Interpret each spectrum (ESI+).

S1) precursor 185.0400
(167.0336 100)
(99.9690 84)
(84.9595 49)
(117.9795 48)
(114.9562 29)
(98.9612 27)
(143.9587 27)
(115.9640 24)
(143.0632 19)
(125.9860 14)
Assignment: Reads as inorganic or metal-containing ion. Confidence 0.80. tR 165 s.

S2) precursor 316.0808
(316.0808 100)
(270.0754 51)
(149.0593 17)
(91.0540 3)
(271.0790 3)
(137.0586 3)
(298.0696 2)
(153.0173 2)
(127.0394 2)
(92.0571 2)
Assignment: Best ion formula, uncertain: C16H14NO6+. Confidence 0.55. tR 189 s.

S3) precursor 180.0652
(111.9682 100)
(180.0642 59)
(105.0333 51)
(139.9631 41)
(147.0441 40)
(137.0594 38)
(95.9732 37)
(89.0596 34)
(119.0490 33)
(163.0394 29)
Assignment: Ion C9H10NO3+, likely [M+H]+ of C9H9NO3; structure open. tR 187 s.

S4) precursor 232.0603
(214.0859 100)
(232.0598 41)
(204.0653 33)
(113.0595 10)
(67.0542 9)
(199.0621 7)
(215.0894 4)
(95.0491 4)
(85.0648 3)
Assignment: Losses from the precursor: CO to 204.0653. Low-mass fragments fit 67.0542 C5H7+. tR 184 s.

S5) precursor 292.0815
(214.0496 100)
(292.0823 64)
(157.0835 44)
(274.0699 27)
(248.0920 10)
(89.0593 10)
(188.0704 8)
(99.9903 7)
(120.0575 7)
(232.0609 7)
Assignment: Best ion formula, uncertain: C14H14NO6+. Confidence 0.83. tR 197 s.

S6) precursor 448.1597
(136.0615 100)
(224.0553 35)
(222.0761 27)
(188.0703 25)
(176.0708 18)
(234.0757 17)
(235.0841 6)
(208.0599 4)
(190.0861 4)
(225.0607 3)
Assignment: Unknown. tR 196 s.

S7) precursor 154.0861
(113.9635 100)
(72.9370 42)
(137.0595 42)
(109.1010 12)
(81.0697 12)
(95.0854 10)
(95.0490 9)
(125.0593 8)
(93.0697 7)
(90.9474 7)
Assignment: Ion C8H12NO2+, likely [M+NH4]+ of C8H8O2; structure open. Much of the strong signal is not assigned to this ion. tR 222 s.

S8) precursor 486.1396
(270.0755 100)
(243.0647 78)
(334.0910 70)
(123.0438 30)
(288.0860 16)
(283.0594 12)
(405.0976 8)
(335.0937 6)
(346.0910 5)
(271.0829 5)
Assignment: Ion C24H24NO10+, likely [M+H]+ of C24H23NO10; structure open. Confidence 0.87. tR 189 s.

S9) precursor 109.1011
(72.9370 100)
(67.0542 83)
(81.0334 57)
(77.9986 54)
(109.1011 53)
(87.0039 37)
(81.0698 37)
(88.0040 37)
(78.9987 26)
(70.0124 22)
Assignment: Best ion formula, uncertain: C8H13+. May be an in-source fragment. Much of the strong signal is not assigned to this ion. tR 205 s.

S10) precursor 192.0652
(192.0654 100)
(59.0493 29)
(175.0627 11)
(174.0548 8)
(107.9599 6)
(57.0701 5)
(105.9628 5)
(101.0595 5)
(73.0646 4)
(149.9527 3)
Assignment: Best ion formula, uncertain: C10H10NO3+. tR 193 s.

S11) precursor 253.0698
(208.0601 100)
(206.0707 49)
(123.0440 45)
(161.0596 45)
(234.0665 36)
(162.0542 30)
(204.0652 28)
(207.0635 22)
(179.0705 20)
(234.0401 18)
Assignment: Likely calcium adduct ion: CaC6H17N2O6+. Confidence 0.57. tR 186 s.

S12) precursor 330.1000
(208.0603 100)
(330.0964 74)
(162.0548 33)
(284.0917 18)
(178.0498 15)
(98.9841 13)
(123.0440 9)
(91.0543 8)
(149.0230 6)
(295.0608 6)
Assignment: Low-mass fragments fit 123.0440 C7H7O2+, 91.0543 C7H7+. tR 168 s.

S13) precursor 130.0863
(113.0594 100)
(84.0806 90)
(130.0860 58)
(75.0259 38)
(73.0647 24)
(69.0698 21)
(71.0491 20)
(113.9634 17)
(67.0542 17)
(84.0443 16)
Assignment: Ion C6H12NO2+, likely [M+H]+ of C6H11NO2; structure open. Confidence 0.78. tR 189 s.

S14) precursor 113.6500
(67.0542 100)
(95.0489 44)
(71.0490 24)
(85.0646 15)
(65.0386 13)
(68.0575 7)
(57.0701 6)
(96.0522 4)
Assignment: Unknown. tR 180 s.

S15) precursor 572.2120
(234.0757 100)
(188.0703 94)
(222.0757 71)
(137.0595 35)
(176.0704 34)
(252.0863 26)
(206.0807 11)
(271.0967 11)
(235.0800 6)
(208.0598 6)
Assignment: Formula candidates: C29H34NO11+ 0.55. tR 208 s.

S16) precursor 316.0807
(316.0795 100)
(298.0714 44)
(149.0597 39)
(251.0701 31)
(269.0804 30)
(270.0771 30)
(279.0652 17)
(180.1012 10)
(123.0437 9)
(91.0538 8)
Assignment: Best ion formula, uncertain: C14H15NNaO6+. This ion alone may not settle the call. tR 167 s.

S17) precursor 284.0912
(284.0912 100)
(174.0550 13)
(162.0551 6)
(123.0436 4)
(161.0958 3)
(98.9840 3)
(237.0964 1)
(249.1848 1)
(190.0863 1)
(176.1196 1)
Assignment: Ion C16H14NO4+, likely [M+H]+ of C16H13NO4; structure open. Confidence 0.87. tR 188 s.
Candidates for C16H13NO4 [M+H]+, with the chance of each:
- 0.43 Papaveroline, Oc1ccc(Cc2nccc3cc(O)c(O)cc23)cc1O
- 0.57 something else

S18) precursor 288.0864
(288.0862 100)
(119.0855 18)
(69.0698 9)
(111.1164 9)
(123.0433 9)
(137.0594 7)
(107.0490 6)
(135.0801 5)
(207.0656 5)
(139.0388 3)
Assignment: Best ion formula, uncertain: C15H14NO5+. Confidence 0.59. tR 209 s.

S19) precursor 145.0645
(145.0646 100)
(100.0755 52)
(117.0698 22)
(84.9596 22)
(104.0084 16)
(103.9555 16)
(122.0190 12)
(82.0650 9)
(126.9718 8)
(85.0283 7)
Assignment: The ion is C10H9O+. This ion alone may not settle the call. tR 219 s.

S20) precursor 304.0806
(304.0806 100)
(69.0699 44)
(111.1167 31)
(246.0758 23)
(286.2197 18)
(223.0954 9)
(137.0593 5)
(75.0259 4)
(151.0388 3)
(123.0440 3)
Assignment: Low-mass fragments fit 69.0699 C5H9+. tR 181 s.

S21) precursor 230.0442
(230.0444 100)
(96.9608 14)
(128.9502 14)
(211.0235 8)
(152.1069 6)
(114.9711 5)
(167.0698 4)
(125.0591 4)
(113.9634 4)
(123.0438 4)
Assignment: Unknown. tR 216 s.

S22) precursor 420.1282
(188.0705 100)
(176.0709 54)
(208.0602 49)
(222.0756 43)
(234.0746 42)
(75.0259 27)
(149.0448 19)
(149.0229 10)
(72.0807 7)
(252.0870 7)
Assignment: Best ion formula, uncertain: C20H22NO9+. Confidence 0.51. tR 215 s.

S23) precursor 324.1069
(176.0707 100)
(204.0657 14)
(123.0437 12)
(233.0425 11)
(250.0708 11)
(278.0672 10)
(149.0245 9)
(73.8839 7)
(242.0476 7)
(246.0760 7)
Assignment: Best ion formula, uncertain: C15H18NO7+. This scan alone may not settle the call. Confidence 0.82. tR 196 s.

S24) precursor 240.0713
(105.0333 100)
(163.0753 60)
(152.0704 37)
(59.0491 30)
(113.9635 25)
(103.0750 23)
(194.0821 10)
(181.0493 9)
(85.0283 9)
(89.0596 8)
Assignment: No annotation. tR 204 s.

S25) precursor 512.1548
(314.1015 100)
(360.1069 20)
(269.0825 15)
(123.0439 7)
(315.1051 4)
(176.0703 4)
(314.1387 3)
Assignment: Formula candidates: C26H26NO10+ 0.55. tR 221 s.

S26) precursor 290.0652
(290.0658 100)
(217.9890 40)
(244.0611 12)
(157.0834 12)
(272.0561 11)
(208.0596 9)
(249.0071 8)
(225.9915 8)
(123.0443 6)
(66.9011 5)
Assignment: Best ion formula, uncertain: C14H12NO6+. tR 186 s.

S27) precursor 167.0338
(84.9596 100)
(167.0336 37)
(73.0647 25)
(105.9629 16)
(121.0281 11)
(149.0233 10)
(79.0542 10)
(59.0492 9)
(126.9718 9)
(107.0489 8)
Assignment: Ion C8H7O4+, likely [M+H]+ of C8H6O4; structure open. Much of the strong signal is not assigned to this ion. tR 188 s.

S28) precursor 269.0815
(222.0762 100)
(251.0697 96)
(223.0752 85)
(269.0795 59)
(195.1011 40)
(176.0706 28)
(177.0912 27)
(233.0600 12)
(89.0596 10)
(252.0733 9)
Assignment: The ion is C16H13O4+. tR 164 s.

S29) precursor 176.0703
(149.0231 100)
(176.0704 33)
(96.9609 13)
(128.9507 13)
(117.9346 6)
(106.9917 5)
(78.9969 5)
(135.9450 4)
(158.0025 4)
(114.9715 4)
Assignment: Best ion formula, uncertain: C10H10NO2+. Much of the strong signal is not assigned to this ion. tR 201 s.

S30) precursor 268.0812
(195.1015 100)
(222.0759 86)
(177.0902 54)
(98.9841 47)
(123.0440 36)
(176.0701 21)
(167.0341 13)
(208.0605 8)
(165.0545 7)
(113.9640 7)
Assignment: Ion C12H14NO6+, likely [M+H]+ of C12H13NO6; structure open. Confidence 0.92. tR 191 s.

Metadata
Listed for the study as a whole: Bacteria, Fungi
MS platform: Q Exactive Plus
Preparation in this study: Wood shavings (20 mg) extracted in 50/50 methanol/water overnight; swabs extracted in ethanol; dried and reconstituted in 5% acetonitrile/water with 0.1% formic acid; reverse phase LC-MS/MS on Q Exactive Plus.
Material: wood shavings extract
Extract: 50% methanol soak
Method: reverse phase LC-MS/MS, Q Exactive Plus
Data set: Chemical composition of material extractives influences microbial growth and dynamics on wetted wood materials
Keywords: metabolomics, built environment, wood
